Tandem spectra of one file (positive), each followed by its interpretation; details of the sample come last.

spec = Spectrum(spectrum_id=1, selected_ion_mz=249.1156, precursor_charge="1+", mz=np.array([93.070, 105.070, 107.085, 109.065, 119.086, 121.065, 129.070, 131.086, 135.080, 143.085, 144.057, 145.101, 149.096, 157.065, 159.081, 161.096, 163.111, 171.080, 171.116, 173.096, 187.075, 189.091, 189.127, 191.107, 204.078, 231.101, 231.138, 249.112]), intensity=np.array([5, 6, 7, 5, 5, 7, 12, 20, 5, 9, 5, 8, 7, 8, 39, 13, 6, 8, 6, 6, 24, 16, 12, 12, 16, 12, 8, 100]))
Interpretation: Fragments with one fitting formula: 171.116 C13H15+, 145.101 C11H13+, 143.085 C11H11+, 131.086 C10H11+, 129.070 C10H9+, 119.086 C9H11+, 107.085 C8H11+, 105.070 C8H9+, 93.070 C7H9+. Formula: undetermined. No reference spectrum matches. It comes off at 2.8 min.

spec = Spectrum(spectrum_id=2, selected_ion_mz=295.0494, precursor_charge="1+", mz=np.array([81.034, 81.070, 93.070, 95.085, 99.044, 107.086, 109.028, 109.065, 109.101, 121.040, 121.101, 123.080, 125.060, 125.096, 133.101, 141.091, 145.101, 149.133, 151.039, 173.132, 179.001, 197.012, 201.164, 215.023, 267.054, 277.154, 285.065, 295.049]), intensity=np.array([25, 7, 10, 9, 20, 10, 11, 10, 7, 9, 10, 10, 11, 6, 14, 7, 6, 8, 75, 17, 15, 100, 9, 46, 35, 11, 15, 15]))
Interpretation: Mass differences fit CO to 267.054. Fragments with one fitting formula: 141.091 C8H13O2+, 125.096 C8H13O+, 125.060 C7H9O2+, 123.080 C8H11O+, 109.101 C8H13+, 109.065 C7H9O+, 109.028 C6H5O2+, 107.086 C8H11+, 99.044 C5H7O2+, 95.085 C7H11+, 93.070 C7H9+, 81.070 C6H9+, 81.034 C5H5O+. Formula: undetermined. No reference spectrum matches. It comes off at 3.3 min.

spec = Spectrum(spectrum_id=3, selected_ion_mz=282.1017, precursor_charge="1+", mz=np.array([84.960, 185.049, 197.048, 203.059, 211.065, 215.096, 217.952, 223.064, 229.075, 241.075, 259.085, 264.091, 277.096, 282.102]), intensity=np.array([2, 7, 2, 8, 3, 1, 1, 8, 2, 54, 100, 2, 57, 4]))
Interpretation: Likely metal adduct ion. It comes off at 3.5 min.

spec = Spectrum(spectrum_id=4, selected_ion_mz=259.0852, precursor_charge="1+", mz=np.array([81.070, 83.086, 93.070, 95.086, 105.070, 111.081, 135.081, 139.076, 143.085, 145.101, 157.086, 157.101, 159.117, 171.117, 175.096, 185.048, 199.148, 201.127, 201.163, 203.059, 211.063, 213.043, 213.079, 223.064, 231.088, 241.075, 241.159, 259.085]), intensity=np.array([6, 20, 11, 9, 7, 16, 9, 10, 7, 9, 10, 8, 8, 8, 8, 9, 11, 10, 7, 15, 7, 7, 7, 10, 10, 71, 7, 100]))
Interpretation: Mass differences fit H2O to 241.075, 2 H2O to 223.064. Fragments with one fitting formula: 157.086 C8H13O3+, 143.085 C11H11+, 139.076 C8H11O2+, 135.081 C9H11O+, 111.081 C7H11O+, 105.070 C8H9+, 95.086 C7H11+, 93.070 C7H9+, 83.086 C6H11+, 81.070 C6H9+. Formula: undetermined. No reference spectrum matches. It comes off at 3.5 min.

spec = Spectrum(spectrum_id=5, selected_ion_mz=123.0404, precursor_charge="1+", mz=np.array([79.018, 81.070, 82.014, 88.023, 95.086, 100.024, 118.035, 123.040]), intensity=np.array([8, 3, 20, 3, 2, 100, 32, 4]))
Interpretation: Reads as magnesium adduct ion (MgC4H7N2O+). It comes off at 3.6 min.

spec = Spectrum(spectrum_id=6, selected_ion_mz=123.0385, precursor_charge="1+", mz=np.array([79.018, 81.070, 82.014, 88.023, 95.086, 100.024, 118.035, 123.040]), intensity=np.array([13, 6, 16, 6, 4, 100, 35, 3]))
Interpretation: Formula: undetermined. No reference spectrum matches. It comes off at 3.9 min.

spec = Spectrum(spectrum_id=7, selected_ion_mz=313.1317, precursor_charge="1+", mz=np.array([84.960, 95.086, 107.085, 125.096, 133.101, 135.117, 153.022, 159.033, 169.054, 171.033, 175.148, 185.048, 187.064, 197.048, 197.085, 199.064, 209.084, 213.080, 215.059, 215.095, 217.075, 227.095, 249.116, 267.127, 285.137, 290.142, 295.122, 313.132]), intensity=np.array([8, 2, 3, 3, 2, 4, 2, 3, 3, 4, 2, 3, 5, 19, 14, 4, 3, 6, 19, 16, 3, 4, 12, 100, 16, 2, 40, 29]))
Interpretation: Mass differences fit H2O to 295.122, CO to 285.137, CH2O2 to 267.127, CH2O2 + H2O to 249.116. Ranked ion formulas (unconfirmed): C12H25O7S+ (64% of fragment height); C15H22ClN2O3+ (67% of fragment height). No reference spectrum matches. It comes off at 3.9 min.

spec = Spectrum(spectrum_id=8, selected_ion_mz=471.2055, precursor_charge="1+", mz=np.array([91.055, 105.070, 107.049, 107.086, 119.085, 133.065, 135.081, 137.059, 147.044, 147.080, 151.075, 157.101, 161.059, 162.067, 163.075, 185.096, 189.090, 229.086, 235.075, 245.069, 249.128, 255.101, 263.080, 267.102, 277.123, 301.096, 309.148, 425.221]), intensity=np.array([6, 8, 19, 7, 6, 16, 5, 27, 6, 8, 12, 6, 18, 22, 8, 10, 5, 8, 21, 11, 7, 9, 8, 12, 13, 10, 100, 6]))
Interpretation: Fragments with one fitting formula: 157.101 C12H13+, 135.081 C9H11O+, 119.085 C9H11+, 107.086 C8H11+, 107.049 C7H7O+, 105.070 C8H9+, 91.055 C7H7+. Formula: undetermined. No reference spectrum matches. It comes off at 3.9 min.

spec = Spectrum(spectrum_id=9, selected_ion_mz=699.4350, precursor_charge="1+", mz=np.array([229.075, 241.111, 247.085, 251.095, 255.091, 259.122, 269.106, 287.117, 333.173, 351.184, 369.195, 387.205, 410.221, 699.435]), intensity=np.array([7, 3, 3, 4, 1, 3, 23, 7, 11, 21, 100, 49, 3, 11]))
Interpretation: Ranked ion formulas (unconfirmed): C39H65NaO7P+ (100% of fragment height). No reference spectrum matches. It comes off at 4.2 min.

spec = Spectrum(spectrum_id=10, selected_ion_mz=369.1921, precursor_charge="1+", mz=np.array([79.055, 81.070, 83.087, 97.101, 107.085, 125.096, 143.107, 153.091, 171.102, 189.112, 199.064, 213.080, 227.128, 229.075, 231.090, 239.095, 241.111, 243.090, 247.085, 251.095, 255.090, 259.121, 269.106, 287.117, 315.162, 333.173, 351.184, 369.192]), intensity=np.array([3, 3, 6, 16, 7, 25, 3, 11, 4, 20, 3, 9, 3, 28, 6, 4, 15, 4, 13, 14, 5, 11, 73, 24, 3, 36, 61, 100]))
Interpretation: Fragments with one fitting formula: 171.102 C9H15O3+, 125.096 C8H13O+, 107.085 C8H11+, 97.101 C7H13+. Formula: undetermined. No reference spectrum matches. It comes off at 4.2 min.

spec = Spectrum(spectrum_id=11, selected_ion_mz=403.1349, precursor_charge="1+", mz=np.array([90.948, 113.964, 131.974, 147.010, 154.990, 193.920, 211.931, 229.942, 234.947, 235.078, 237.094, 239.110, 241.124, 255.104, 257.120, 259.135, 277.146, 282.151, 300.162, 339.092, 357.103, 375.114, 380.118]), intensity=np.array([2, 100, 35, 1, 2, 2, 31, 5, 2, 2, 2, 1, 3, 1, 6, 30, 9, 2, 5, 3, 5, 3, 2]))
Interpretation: Reads as iron adduct ion (FeC16H31N2O4S+). It comes off at 4.4 min.

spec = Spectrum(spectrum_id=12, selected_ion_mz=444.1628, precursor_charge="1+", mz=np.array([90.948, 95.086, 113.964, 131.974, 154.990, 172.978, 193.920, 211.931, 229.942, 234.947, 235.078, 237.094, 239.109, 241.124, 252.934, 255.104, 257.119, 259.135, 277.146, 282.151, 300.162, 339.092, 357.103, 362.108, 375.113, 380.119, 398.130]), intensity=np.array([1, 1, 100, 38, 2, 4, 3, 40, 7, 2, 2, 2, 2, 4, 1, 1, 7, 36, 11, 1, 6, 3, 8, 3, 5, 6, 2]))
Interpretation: Reads as iron adduct ion (FeC18H34N3O4S+). It comes off at 4.4 min.

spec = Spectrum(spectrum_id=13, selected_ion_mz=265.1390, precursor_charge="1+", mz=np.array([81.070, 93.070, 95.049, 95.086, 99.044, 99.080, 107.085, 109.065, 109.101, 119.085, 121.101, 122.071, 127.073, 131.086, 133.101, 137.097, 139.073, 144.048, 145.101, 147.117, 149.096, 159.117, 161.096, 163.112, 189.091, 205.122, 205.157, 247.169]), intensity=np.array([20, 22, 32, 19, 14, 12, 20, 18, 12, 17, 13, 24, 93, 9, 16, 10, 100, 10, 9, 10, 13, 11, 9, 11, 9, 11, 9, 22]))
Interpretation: Fragments with one fitting formula: 163.112 C11H15O+, 149.096 C10H13O+, 147.117 C11H15+, 145.101 C11H13+, 137.097 C9H13O+, 131.086 C10H11+, 122.071 C6H8N3+, 109.101 C8H13+, 109.065 C7H9O+, 107.085 C8H11+, 99.080 C6H11O+, 99.044 C5H7O2+, 95.049 C6H7O+, 93.070 C7H9+, 81.070 C6H9+. Formula: undetermined. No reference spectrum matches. It comes off at 4.5 min.

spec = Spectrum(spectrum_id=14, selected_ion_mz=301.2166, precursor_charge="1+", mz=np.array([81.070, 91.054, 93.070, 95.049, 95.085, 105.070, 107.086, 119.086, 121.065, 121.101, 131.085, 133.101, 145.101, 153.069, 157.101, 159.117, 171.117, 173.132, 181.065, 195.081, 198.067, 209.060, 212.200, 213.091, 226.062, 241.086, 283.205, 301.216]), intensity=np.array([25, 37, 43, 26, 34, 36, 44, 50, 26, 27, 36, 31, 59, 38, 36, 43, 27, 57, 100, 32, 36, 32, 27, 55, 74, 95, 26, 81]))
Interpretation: Ion formula C20H29O2+; adduct and structure open. It comes off at 4.5 min.
Peaks: m/z 301.216 C20H29O2+ (precursor); m/z 283.205 C20H27O+ loss of H2O; m/z 173.132 C13H17+ loss of C7H12O2; m/z 171.117 C13H15+ loss of C7H14O2; m/z 159.117 C12H15+ loss of C8H14O2; m/z 157.101 C12H13+ loss of C8H16O2; m/z 153.069 C12H9+ loss of C8H20O2; m/z 145.101 C11H13+ loss of C9H16O2; m/z 131.085 C10H11+ loss of C10H18O2; m/z 121.101 C9H13+ loss of C11H16O2; m/z 121.065 C8H9O+ loss of C12H20O; m/z 119.086 C9H11+ loss of C11H18O2; m/z 107.086 C8H11+ loss of C12H18O2; m/z 105.070 C8H9+ loss of C12H20O2; m/z 95.085 C7H11+; m/z 95.049 C6H7O+; m/z 93.070 C7H9+; m/z 91.054 C7H7+; m/z 81.070 C6H9+

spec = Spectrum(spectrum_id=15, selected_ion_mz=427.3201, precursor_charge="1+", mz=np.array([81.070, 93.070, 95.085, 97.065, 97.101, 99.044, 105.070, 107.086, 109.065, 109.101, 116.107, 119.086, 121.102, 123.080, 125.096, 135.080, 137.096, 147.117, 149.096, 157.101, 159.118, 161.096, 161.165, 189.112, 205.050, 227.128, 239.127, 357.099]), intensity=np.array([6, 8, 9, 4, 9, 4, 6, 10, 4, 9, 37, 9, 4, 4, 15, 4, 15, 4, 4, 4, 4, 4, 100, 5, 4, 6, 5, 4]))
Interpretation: Fragments with one fitting formula: 161.165 C8H21N2O+, 137.096 C9H13O+, 125.096 C8H13O+, 119.086 C9H11+, 116.107 C6H14NO+, 109.101 C8H13+, 107.086 C8H11+, 105.070 C8H9+, 97.101 C7H13+, 95.085 C7H11+, 93.070 C7H9+, 81.070 C6H9+. Formula: undetermined. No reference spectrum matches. It comes off at 4.5 min.

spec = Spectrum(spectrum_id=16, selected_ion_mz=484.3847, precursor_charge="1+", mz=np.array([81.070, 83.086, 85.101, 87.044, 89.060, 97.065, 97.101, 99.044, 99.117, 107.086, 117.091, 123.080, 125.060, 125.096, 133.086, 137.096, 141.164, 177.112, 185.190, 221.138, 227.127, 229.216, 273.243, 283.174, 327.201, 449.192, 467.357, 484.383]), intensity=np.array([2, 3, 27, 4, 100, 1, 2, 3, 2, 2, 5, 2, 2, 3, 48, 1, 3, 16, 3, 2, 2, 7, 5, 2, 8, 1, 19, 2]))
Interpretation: [M+NH4]+ of C24H50O8; a weak lead is CCCCCCCCCCOCCOCCOCCOCCOCCOCCOCCO or something close to it. It comes off at 4.6 min.
Peaks: m/z 484.383 C24H54NO8+ (precursor); m/z 467.357 C24H51O8+ loss of NH3; m/z 327.201 C14H31O8+ loss of C10H23N; m/z 229.216 C14H29O2+; m/z 177.112 C8H17O4+; m/z 117.091 C6H13O2+; m/z 89.060 C4H9O2+; m/z 85.101 C6H13+
Chance of each structure for C24H50O8 [M+NH4]+: CCCCCCCCCCOCCOCCOCCOCCOCCOCCOCCO (65%); not listed (35%)

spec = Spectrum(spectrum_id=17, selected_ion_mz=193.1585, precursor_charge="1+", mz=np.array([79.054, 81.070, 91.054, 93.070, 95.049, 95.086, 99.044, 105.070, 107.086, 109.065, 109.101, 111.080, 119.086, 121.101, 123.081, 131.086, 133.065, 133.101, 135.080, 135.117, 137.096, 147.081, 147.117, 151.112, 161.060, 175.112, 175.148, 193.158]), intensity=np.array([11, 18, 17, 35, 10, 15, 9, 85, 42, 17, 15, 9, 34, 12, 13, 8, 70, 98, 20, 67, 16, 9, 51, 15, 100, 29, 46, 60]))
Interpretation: Ion formula C13H21O+; adduct and structure open. It comes off at 4.6 min.
Peaks: m/z 193.158 C13H21O+ (precursor); m/z 175.148 C13H19+ loss of H2O; m/z 151.112 C10H15O+ loss of C3H6; m/z 147.117 C11H15+ loss of C2H6O; m/z 137.096 C9H13O+ loss of C4H8; m/z 135.117 C10H15+ loss of C3H6O; m/z 135.080 C9H11O+ loss of C4H10; m/z 131.086 C10H11+ loss of C3H10O; m/z 123.081 C8H11O+ loss of C5H10; m/z 121.101 C9H13+ loss of C4H8O; m/z 119.086 C9H11+ loss of C4H10O; m/z 111.080 C7H11O+ loss of C6H10; m/z 109.101 C8H13+ loss of C5H8O; m/z 109.065 C7H9O+ loss of C6H12; m/z 107.086 C8H11+ loss of C5H10O; m/z 105.070 C8H9+ loss of C5H12O; m/z 95.086 C7H11+ loss of C6H10O; m/z 95.049 C6H7O+ loss of C7H14; m/z 93.070 C7H9+ loss of C6H12O; m/z 91.054 C7H7+ loss of C6H14O; m/z 81.070 C6H9+ loss of C7H12O; m/z 79.054 C6H7+ loss of C7H14O

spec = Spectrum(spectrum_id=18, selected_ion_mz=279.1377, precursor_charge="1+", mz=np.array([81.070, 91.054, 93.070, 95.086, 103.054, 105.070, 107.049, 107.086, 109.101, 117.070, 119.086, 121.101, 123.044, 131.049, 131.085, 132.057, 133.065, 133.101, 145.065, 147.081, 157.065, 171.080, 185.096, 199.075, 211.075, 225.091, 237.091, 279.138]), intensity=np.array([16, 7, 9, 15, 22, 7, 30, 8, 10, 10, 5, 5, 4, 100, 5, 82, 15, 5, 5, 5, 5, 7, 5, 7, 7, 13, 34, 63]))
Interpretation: Tentative composition C19H19O2+. It comes off at 4.6 min.
Peaks: m/z 279.138 C19H19O2+ (precursor); m/z 237.091 C16H13O2+ loss of C3H6; m/z 225.091 C15H13O2+ loss of C4H6; m/z 211.075 C14H11O2+ loss of C5H8; m/z 199.075 C13H11O2+ loss of C6H8; m/z 185.096 C13H13O+ loss of C6H6O; m/z 171.080 C12H11O+ loss of C7H8O; m/z 157.065 C11H9O+ loss of C8H10O; m/z 147.081 C10H11O+ loss of C9H8O; m/z 145.065 C10H9O+ loss of C9H10O; m/z 133.065 C9H9O+ loss of C10H10O; m/z 132.057 C9H8O+•; m/z 131.085 C10H11+ loss of C9H8O2; m/z 131.049 C9H7O+ loss of C10H12O; m/z 123.044 C7H7O2+ loss of C12H12; m/z 121.101 C9H13+ loss of C10H6O2; m/z 119.086 C9H11+ loss of C10H8O2; m/z 117.070 C9H9+ loss of C10H10O2; m/z 109.101 C8H13+ loss of C11H6O2; m/z 107.086 C8H11+ loss of C11H8O2; m/z 107.049 C7H7O+ loss of C12H12O; m/z 105.070 C8H9+ loss of C11H10O2; m/z 103.054 C8H7+ loss of C11H12O2; m/z 95.086 C7H11+ loss of C12H8O2; m/z 93.070 C7H9+ loss of C12H10O2; m/z 91.054 C7H7+ loss of C12H12O2; m/z 81.070 C6H9+ loss of C13H10O2

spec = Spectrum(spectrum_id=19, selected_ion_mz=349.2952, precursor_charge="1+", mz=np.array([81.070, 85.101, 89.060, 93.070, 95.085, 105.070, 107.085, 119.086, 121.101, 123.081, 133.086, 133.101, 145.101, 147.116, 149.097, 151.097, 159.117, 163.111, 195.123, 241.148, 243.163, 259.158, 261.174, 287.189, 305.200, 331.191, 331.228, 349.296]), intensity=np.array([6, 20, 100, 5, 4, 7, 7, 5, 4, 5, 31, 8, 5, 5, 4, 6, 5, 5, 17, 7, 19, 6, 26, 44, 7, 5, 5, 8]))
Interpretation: [M+H]+ of C19H40O5; a weak lead is 2-[2-[2-(2-undecoxyethoxy)ethoxy]ethoxy]ethanol, CCCCCCCCCCCOCCOCCOCCOCCO or something close to it. Likely class: Organooxygen compounds. It comes off at 4.7 min.
Peaks: m/z 349.296 C19H41O5+ (precursor); m/z 195.123 C8H19O5+ loss of C11H22; m/z 163.111 C11H15O+ loss of C8H26O4; m/z 159.117 C12H15+ loss of C7H26O5; m/z 151.097 C6H15O4+ loss of C13H26O; m/z 149.097 C10H13O+; m/z 147.116 C11H15+; m/z 145.101 C11H13+; m/z 123.081 C8H11O+; m/z 121.101 C9H13+; m/z 119.086 C9H11+; m/z 107.085 C8H11+; m/z 105.070 C8H9+; m/z 95.085 C7H11+; m/z 93.070 C7H9+; m/z 85.101 C6H13+; m/z 81.070 C6H9+
Chance of each structure for C19H40O5 [M+H]+: 2-[2-[2-(2-undecoxyethoxy)ethoxy]ethoxy]ethanol, CCCCCCCCCCCOCCOCCOCCOCCO (37%); not listed (63%)

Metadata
Species named by the depositors: Homo sapiens
Mass spectrometer: Q Exactive
Preparation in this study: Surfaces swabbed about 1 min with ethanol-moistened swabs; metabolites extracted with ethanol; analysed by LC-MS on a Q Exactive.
Material: surface swab
Extract: ethanol
Setting: house
Data set: Homechem LCMS data
MassIVE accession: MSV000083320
